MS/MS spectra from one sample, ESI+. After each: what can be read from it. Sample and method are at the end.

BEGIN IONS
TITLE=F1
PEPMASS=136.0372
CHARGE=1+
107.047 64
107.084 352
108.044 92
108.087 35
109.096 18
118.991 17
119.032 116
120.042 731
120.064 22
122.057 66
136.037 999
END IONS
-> Small ions: 108.044 C6H6NO+. The spectrum may be mixed. Retention 2.2 min. Energy setting: 8.

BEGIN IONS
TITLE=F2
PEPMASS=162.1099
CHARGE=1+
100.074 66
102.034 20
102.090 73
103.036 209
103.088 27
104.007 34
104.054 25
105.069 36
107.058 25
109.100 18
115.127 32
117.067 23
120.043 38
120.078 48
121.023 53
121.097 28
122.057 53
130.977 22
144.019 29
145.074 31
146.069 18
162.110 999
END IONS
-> Precursor loses C3H9N to 103.036, C2H4O2 to 102.090. Small ions: 109.100 C8H13+. Retention 2.2 min. Energy setting: 10.5.

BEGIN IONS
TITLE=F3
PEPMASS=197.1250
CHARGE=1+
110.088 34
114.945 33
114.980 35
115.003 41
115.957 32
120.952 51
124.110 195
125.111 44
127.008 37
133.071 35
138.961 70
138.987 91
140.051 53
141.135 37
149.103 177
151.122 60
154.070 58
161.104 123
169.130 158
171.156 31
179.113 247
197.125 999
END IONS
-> Precursor loses CO to 169.130, 2 H2O to 161.104. Retention 2.3 min. Energy setting: 13.

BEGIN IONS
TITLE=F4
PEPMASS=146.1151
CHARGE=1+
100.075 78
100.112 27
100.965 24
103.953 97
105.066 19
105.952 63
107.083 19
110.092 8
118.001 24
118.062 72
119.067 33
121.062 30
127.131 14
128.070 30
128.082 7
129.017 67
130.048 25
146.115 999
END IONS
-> Small ions: 100.075 C5H10NO+. Retention 2.4 min. Energy setting: 9.

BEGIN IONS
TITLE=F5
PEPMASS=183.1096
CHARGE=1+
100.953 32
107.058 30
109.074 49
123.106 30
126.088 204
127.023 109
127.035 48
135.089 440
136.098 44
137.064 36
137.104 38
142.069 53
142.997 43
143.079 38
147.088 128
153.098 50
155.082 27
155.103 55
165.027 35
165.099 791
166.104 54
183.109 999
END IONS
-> Precursor loses H2O to 165.099, 2 H2O to 147.088. Small ions: 109.074 C6H9N2+. Retention 2.4 min. Energy setting: 12.

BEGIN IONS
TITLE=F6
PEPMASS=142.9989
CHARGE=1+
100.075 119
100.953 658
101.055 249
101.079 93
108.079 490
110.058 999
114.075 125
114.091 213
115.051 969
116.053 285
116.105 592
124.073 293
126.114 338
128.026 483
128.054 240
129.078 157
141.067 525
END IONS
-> Precursor loses C3H6 to 100.953. Retention 2.5 min. Energy setting: 9.

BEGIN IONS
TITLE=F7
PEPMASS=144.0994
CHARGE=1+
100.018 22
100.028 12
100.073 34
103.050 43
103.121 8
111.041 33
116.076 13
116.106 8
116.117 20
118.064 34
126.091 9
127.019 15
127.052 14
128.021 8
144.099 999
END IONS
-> Small ions: 126.091 C7H12NO+. Retention 2.5 min. Energy setting: 9.

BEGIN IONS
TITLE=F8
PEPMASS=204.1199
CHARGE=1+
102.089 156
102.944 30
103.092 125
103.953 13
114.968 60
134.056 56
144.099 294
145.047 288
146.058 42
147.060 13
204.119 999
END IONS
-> Precursor loses C3H9N to 145.047, C2H4O2 to 144.099. Retention 2.6 min. Energy setting: 14.

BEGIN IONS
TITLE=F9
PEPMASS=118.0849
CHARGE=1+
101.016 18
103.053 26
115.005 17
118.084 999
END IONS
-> Ion formula C5H12NO2+; adduct and structure open. This scan alone may not settle the call. Retention 2.8 min. Energy setting: 7.

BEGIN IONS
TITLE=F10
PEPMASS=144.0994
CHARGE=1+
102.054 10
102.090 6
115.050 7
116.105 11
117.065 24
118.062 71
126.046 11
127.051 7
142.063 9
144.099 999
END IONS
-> Precursor loses CO to 116.105. Small ions: 102.054 C4H8NO2+. Retention 3.0 min. Energy setting: 9.

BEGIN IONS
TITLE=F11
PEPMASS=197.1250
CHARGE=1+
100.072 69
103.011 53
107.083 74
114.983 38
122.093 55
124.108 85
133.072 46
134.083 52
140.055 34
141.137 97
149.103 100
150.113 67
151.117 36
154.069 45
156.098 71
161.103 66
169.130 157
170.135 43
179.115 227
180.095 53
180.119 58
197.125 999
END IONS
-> Precursor loses H2O to 179.115, CO to 169.130, 2 H2O to 161.103, C2H5NO2 to 122.093. Small ions: 141.137 C8H17N2+. Tentative formulas, best first: C8H18N2NaO2+ (61% of fragment height). Retention 3.1 min. Energy setting: 13.

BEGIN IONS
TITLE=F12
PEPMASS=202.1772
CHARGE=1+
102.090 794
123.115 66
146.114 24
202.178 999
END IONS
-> [M+H]+ of C11H23NO2, probably 4-Hydroxy-1-(2-hydroxyethyl)-2,2,6,6-tetramethylpiperidine, CC1(C)CC(O)CC(C)(C)N1CCO. Class: Piperidines. Retention 3.2 min. Energy setting: 14.
Candidates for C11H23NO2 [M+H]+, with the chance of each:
  4-Hydroxy-1-(2-hydroxyethyl)-2,2,6,6-tetramethylpiperidine, CC1(C)CC(O)CC(C)(C)N1CCO 71%
  1-(2-hydroxyethyl)-2,2,5,6-tetramethylpiperidin-4-ol, CC1C(O)CC(C)(C)N(CCO)C1C 3%
  other 26%
Peaks:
  202.178 precursor
  102.090 C5H12NO+

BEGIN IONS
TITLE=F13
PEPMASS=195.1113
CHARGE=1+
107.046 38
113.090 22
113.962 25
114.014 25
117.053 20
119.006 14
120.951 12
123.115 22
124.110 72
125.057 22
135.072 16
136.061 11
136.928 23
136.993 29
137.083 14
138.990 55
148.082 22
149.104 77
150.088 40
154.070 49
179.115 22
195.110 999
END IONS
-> Small ions: 124.110 C8H14N+, 123.115 C9H15+. Retention 3.2 min. Energy setting: 13.

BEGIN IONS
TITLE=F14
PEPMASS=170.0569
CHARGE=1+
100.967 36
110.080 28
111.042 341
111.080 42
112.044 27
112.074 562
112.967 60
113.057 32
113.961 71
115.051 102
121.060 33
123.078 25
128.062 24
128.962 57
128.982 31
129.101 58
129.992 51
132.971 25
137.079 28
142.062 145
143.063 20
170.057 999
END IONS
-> Precursor loses CO to 142.062. Retention 3.4 min. Energy setting: 11.

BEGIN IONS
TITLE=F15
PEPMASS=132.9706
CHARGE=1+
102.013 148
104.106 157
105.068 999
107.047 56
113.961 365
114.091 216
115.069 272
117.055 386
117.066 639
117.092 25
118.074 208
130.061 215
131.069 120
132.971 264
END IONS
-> No annotation. Retention 3.5 min. Energy setting: 8.

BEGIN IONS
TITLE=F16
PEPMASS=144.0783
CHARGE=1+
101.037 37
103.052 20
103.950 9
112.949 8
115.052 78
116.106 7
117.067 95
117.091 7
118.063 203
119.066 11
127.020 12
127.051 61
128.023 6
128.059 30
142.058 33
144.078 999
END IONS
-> Precursor loses NH3 to 127.051, HCN to 117.067. Small ions: 118.063 C8H8N+. Retention 3.6 min. Energy setting: 9.

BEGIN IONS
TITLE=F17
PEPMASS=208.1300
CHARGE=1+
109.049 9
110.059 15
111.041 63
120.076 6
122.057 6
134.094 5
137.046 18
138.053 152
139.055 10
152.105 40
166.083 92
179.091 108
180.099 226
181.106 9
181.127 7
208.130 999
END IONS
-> Precursor loses C2H4 to 180.099, C3H6 to 166.083. Retention 3.6 min. Energy setting: 14.

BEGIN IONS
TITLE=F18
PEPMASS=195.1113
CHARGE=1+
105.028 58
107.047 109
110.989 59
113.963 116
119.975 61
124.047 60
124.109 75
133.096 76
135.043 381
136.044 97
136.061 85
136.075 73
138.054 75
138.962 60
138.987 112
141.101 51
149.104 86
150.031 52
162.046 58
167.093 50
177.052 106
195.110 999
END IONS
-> Ion formula probably C10H15N2O2+. Retention 3.7 min. Energy setting: 13.

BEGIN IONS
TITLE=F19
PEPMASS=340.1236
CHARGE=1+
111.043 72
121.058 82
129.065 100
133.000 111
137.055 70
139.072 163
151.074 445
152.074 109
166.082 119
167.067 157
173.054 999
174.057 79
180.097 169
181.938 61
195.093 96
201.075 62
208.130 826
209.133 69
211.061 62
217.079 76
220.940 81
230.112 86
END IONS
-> Small ions: 173.054 C6H9N2O4+. Retention 3.8 min. Energy setting: 25.

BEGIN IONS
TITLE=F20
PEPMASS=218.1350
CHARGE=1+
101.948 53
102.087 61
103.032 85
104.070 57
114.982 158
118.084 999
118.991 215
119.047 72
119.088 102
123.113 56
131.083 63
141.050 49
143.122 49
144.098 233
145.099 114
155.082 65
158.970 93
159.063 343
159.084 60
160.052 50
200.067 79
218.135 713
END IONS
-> Precursor loses C3H9N to 159.063. Retention 3.9 min. Energy setting: 15.

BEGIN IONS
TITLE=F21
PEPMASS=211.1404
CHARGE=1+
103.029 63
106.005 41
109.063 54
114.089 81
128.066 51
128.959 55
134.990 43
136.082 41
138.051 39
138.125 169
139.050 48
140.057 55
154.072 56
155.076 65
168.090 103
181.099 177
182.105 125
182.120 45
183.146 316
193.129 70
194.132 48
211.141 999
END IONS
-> Precursor loses H2O to 193.129, CO to 183.146. Retention 3.9 min. Energy setting: 14.

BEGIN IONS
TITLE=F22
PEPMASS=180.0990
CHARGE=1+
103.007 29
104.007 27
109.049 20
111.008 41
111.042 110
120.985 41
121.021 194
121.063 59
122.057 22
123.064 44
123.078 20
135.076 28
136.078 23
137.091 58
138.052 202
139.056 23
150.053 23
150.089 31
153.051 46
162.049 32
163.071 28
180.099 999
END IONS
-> Precursor loses CH2O to 150.089, C3H6 to 138.052. Retention 3.9 min. Energy setting: 12.

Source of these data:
Organism: Homo sapiens
Mass spectrometer: Agilent 6550 QTOF
Run details: material: follicular fluid; clinical group: unexplained infertility; method: RPLC positive mode; fertility status: UI; sample source: Follicular fluid
Study: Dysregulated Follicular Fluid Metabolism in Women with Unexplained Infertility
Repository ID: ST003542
